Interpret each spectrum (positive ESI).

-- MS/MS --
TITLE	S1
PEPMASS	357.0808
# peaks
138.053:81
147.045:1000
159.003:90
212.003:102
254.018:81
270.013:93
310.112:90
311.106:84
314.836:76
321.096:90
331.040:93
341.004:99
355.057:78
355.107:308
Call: The ion is C15H17O10+. This scan alone may not settle the call. Observed at 1.2 min.

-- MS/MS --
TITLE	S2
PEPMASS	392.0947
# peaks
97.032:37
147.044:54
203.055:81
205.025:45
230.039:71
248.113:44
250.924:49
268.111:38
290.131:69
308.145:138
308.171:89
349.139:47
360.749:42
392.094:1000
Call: The ion is C16H19NNaO9+. This scan alone may not settle the call. Observed at 1.1 min.

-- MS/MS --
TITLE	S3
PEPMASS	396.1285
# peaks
128.081:62
136.112:325 [C9H14N+]
175.062:112 [C10H9NO2+•]
178.062:60
190.091:75
234.075:1000 [C12H12NO4+ (loss of C6H10O5)]
235.078:96
248.125:105
308.145:386
308.178:117
309.144:69
321.049:61
394.183:226
396.126:539 [C18H22NO9+ (precursor)]
Call: C18H22NO9+; most likely C18H21NO9 as [M+H]+. No structure assigned. This scan alone may not settle the call. Confidence 0.88. Observed at 1.2 min.

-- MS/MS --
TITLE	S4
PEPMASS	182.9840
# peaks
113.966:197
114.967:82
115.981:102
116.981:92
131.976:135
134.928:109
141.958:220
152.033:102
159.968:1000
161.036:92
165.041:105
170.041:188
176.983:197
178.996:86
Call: Reads as inorganic or metal-containing ion. Confidence 0.65. Observed at 1.2 min.

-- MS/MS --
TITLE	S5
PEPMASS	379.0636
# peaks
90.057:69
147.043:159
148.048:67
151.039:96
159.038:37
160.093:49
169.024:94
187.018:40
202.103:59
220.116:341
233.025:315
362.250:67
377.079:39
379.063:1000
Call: Ion formula probably C15H16NaO10+. This scan alone may not settle the call. Observed at 1.3 min.

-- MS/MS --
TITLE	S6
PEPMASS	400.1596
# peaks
85.027:37
121.064:341 [C8H9O+]
127.037:51
146.116:37 [C7H16NO2+]
147.045:90
152.102:63
187.059:81 [C8H11O5+]
232.056:33
300.899:33
330.012:35
356.166:69
369.057:54
371.008:40
400.159:1000 [C18H26NO9+ (precursor)]
Call: C18H26NO9+; most likely C18H25NO9 as [M+H]+. No structure assigned. Class: Organooxygen compounds. This scan alone may not settle the call. Confidence 0.92. Observed at 1.2 min.
Structure candidates for C18H25NO9 [M+H]+, most likely first: CNCCc1ccc(OC2OC(COC(=O)CC(=O)O)C(O)C(O)C2O)cc1 (in silico), p=20%; other, p=80%

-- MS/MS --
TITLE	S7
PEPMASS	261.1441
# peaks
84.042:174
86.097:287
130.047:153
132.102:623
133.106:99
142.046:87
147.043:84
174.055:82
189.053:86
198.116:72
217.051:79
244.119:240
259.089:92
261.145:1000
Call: Tentatively gamma-Glutamylleucine, CC(C)CC(NC(=O)CCC(N)C(=O)O)C(=O)O or a related isomer (C11H20N2O5, [M+H]+). Observed at 1.4 min.

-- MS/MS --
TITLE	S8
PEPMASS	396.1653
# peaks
147.043:92 [C9H7O2+]
175.063:84
188.072:25
189.076:60
190.086:208 [C11H12NO2+]
191.088:36
216.106:28
234.112:1000 [C13H16NO3+ (loss of C6H10O5)]
235.116:190
396.165:635
Call: Ion formula probably C19H26NO8+. This scan alone may not settle the call. Confidence 0.51. Observed at 1.3 min.

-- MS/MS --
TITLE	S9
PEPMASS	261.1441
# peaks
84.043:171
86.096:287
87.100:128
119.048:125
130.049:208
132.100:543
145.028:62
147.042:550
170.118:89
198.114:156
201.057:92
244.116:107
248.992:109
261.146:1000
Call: Losses from the precursor: NH3 to 244.116. Low-mass fragments fit 130.049 C5H8NO3+, 86.096 C5H12N+. Possible markers: 86.096 (leucine or isoleucine immonium). Observed at 1.3 min.

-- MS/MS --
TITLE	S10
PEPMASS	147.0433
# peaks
84.957:20
91.050:17
95.082:15
112.992:15
118.039:16
119.010:23
119.048:224 [C8H7O+ (loss of CO)]
120.051:17
121.138:15
130.008:18
132.032:21
134.981:18
147.044:1000 [C9H7O2+ (precursor)]
Call: The ion is C9H7O2+. This scan alone may not settle the call. Confidence 0.98. Observed at 1.2 min.

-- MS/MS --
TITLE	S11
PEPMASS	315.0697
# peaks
101.028:134
105.033:1000 [C7H5O+]
125.060:97
147.054:138
149.059:698 [C9H9O2+ (loss of C4H6O7)]
153.053:153 [C8H9O3+ (loss of C5H6O6)]
191.042:108
195.065:131 [C10H11O4+ (loss of C3H4O5)]
205.947:160
209.010:104
210.066:149
284.030:119
295.915:104
297.065:104
Call: Tentatively 2-benzoyloxy-3,4,5-trihydroxyhexanedioic acid, O=C(OC(C(=O)O)C(O)C(O)C(O)C(=O)O)c1ccccc1 (C13H14O9, [M+H]+). This scan alone may not settle the call. Confidence 0.59. Observed at 1.2 min.
Structure candidates for C13H14O9 [M+H]+, most likely first: 2-benzoyloxy-3,4,5-trihydroxyhexanedioic acid, O=C(OC(C(=O)O)C(O)C(O)C(O)C(=O)O)c1ccccc1, p=59%; other, p=41%

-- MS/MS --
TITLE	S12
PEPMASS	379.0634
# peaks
105.031:20 [C5H6NaO+]
119.047:20
147.042:202 [C9H7O2+]
148.046:28
169.026:52 [C9H6NaO2+]
199.056:41 [C7H12NaO5+ (loss of C8H4O5)]
215.015:26 [C6H8NaO7+ (loss of C9H8O3)]
233.027:279 [C6H10NaO8+ (loss of C9H6O2)]
239.022:20
326.243:20
337.040:19
360.238:20
362.253:79
379.062:1000 [C15H16NaO10+ (precursor)]
Call: Ion formula probably C15H16NaO10+. This scan alone may not settle the call. Confidence 0.81. Observed at 1.4 min.
Structure candidates for C15H16O10 [M+Na]+, most likely first: Coumaroyl + C6H9O8, O=C(C=Cc1ccc(O)cc1)OC(C(=O)O)C(O)C(O)C(O)C(=O)O, p=14%; other, p=86%

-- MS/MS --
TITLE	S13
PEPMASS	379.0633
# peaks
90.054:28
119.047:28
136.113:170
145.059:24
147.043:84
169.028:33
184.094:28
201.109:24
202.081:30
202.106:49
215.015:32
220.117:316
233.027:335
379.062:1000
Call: Ion formula probably C15H16NaO10+. This scan alone may not settle the call. Observed at 1.2 min.

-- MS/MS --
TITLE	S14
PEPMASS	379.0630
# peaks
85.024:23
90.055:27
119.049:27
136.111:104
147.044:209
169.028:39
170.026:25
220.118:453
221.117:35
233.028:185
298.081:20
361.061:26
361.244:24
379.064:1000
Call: Ion formula probably C15H16NaO10+. Observed at 1.3 min.

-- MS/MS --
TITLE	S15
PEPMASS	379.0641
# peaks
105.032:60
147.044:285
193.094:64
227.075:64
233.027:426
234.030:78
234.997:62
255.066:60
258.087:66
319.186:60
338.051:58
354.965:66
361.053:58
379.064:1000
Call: Ion formula probably C15H16NaO10+. This scan alone may not settle the call. Observed at 1.1 min.

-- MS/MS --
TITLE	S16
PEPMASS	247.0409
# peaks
131.966:177 [C4H3ClNS+ (loss of C4H9N3O)]
132.967:11
133.963:51
134.970:12
147.043:41 [C4H8ClN4+ (loss of C4H4OS)]
155.973:10
160.992:192 [C5H6ClN2S+ (loss of C3H6N2O)]
161.995:25
162.989:43
173.987:71 [C5H5ClN3S+ (loss of C3H7NO)]
190.053:18
217.027:21
229.086:12
247.041:1000 [C8H12ClN4OS+ (precursor)]
Call: Likely Thiamethoxam desnitro, CN1COCN(Cc2cnc(Cl)s2)C1=N or a close isomer (C8H11ClN4OS, [M+H]+). Confidence 0.74. Observed at 1.4 min.
Structure candidates for C8H11ClN4OS [M+H]+, most likely first: Thiamethoxam desnitro, CN1COCN(Cc2cnc(Cl)s2)C1=N, p=42%; other, p=58%

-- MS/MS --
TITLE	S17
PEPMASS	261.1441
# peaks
84.043:147 [C4H6NO+ (loss of C7H15NO4)]
86.094:404
87.101:35
130.049:136 [C5H8NO3+ (loss of C6H13NO2)]
132.102:739 [C6H14NO2+ (loss of C5H7NO3)]
133.103:82
142.051:65
198.112:171 [C10H16NO3+ (loss of CH5NO2)]
205.048:66
230.049:36
244.116:171 [C11H18NO5+ (loss of NH3)]
245.118:34
259.094:38
261.143:1000 [C11H21N2O5+ (precursor)]
Call: Tentatively gamma-Glutamylleucine, CC(C)CC(NC(=O)CCC(N)C(=O)O)C(=O)O or a related isomer (C11H20N2O5, [M+H]+). This scan alone may not settle the call. Confidence 0.54. Observed at 1.4 min.
Structure candidates for C11H20N2O5 [M+H]+, most likely first: gamma-Glutamylleucine, CC(C)CC(NC(=O)CCC(N)C(=O)O)C(=O)O, p=37%; gamma-Glu-Ile, CCC(C)C(NC(=O)CCC(N)C(=O)O)C(=O)O, p=23%; 2-[[(4S)-4-amino-4-carboxybutanoyl]amino]hexanoic acid, CCCCC(NC(=O)CCC(N)C(=O)O)C(=O)O, p=4%; other, p=36%

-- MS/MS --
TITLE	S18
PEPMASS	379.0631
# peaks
119.047:30 [C6H8NaO+]
146.045:34
147.043:194 [C9H7O2+]
148.048:31
169.027:63
205.020:39
219.021:43
232.026:31
233.028:311 [C8H9O8+ (loss of C7H7NaO2)]
234.032:82
251.173:29
275.166:35
281.033:41
379.062:1000 [C15H16NaO10+ (precursor)]
Call: Ion formula probably C15H16NaO10+. Confidence 0.60. Observed at 1.1 min.
Structure candidates for C15H16O10 [M+Na]+, most likely first: Coumaroyl + C6H9O8, O=C(C=Cc1ccc(O)cc1)OC(C(=O)O)C(O)C(O)C(O)C(=O)O, p=21%; other, p=79%

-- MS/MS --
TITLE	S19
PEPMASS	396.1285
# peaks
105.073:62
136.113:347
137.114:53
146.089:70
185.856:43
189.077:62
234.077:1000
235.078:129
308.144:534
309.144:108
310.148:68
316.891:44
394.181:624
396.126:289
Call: The ion is C18H22NO9+. This scan alone may not settle the call. Observed at 1.2 min.

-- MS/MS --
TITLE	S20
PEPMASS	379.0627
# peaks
119.048:28 [C8H7O+]
147.043:258 [C9H7O2+]
148.046:57
169.026:129 [C9H6NaO2+]
171.036:20
220.953:19 [C3H2NaO10+ (loss of C12H14)]
233.027:388 [C6H10NaO8+ (loss of C9H6O2)]
234.028:30
297.129:20
342.210:17
360.235:19
361.048:21
377.084:19
379.063:1000 [C15H16NaO10+ (precursor)]
Call: Tentatively Coumaroyl + C6H9O8, O=C(C=Cc1ccc(O)cc1)OC(C(=O)O)C(O)C(O)C(O)C(=O)O (C15H16O10, [M+Na]+). Confidence 0.63. Observed at 1.4 min.
Structure candidates for C15H16O10 [M+Na]+, most likely first: Coumaroyl + C6H9O8, O=C(C=Cc1ccc(O)cc1)OC(C(=O)O)C(O)C(O)C(O)C(=O)O, p=63%; other, p=37%

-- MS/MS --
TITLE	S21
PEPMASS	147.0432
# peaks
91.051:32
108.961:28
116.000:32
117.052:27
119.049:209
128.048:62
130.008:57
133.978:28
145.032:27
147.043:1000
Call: The ion is C9H7O2+. This scan alone may not settle the call. Observed at 1.1 min.

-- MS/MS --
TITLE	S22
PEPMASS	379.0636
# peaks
91.054:23 [C7H7+]
119.051:29
147.043:367 [C9H7O2+]
148.052:30
169.025:54 [C9H6NaO2+]
215.013:21
233.026:257 [C6H10NaO8+ (loss of C9H6O2)]
234.029:26
249.035:21 [C10H10NaO6+ (loss of C5H6O4)]
301.065:20
360.243:18
362.258:26
377.102:21
379.064:1000 [C15H16NaO10+ (precursor)]
Call: Tentatively Coumaroyl + C6H9O8, O=C(C=Cc1ccc(O)cc1)OC(C(=O)O)C(O)C(O)C(O)C(=O)O (C15H16O10, [M+Na]+). Confidence 0.62. Observed at 1.4 min.
Structure candidates for C15H16O10 [M+Na]+, most likely first: Coumaroyl + C6H9O8, O=C(C=Cc1ccc(O)cc1)OC(C(=O)O)C(O)C(O)C(O)C(=O)O, p=62%; other, p=38%

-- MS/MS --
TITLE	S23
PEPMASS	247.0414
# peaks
91.951:17
127.077:15
131.967:462 [C4H3ClNS+ from *Cc1cnc(Cl)s1]
132.969:49
133.964:46
160.994:385
162.001:28
162.990:78
173.989:100
175.984:18
190.965:16
217.029:57 [C7H10ClN4S+ (loss of CH2O)]
229.071:17
247.041:1000 [C8H12ClN4OS+ (precursor)]
Call: [M+H]+ of C8H11ClN4OS, probably Thiamethoxam desnitro, CN1COCN(Cc2cnc(Cl)s2)C1=N. This scan alone may not settle the call. Confidence 0.74. Observed at 1.3 min.
Structure candidates for C8H11ClN4OS [M+H]+, most likely first: Thiamethoxam desnitro, CN1COCN(Cc2cnc(Cl)s2)C1=N, p=74%; other, p=26%

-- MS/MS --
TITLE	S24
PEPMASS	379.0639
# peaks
119.049:33 [C8H7O+]
136.110:14
147.043:169 [C9H7O2+]
148.046:14
169.026:82 [C9H6NaO2+]
215.015:40 [C6H8NaO7+ (loss of C9H8O3)]
232.989:21 [C5H6NaO9+ (loss of C10H10O)]
233.025:210 [C6H10NaO8+ (loss of C9H6O2)]
234.031:28
268.103:16
360.238:15
361.056:34
362.251:52
379.063:1000 [C15H16NaO10+ (precursor)]
Call: Tentatively Coumaroyl + C6H9O8, O=C(C=Cc1ccc(O)cc1)OC(C(=O)O)C(O)C(O)C(O)C(=O)O (C15H16O10, [M+Na]+). Confidence 0.61. Observed at 1.3 min.
Structure candidates for C15H16O10 [M+Na]+, most likely first: Coumaroyl + C6H9O8, O=C(C=Cc1ccc(O)cc1)OC(C(=O)O)C(O)C(O)C(O)C(=O)O, p=61%; other, p=39%

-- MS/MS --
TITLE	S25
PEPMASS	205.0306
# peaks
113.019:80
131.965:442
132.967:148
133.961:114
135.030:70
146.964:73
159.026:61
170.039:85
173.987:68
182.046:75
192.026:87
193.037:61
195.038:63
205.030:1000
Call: Ion formula probably C6H10ClN4S+. Observed at 1.1 min.

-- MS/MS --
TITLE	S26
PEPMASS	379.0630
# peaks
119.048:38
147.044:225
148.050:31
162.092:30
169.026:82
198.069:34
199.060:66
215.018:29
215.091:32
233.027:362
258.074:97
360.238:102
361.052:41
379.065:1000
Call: Losses from the precursor: H2O to 361.052. Observed at 1.4 min.

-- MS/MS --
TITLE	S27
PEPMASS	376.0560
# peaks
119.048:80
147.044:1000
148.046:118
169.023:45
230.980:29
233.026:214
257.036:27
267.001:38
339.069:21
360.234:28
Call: Low-mass fragments fit 119.048 C8H7O+. Observed at 1.4 min.

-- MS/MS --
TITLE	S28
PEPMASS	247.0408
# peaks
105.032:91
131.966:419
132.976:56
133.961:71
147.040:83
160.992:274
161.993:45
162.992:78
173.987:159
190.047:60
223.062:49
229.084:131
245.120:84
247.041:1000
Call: [M+H]+ of C8H11ClN4OS, probably Thiamethoxam desnitro, CN1COCN(Cc2cnc(Cl)s2)C1=N. Observed at 1.4 min.

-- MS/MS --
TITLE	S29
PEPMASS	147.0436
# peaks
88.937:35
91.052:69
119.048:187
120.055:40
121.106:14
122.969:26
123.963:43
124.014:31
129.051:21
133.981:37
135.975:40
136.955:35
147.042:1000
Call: The ion is C9H7O2+. Observed at 1.1 min.

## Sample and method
Sample origin: Citrus sinensis
MS platform: maXis 4G
Preparation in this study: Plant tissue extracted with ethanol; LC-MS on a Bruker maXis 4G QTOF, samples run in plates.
Strain: Ruby Red
Material: Roots
Health: Survivor
Hlb disease rating: 2.5
Genotype: rootstock: 897 (Cleo x Flying Dragon Trifoliate)
Title: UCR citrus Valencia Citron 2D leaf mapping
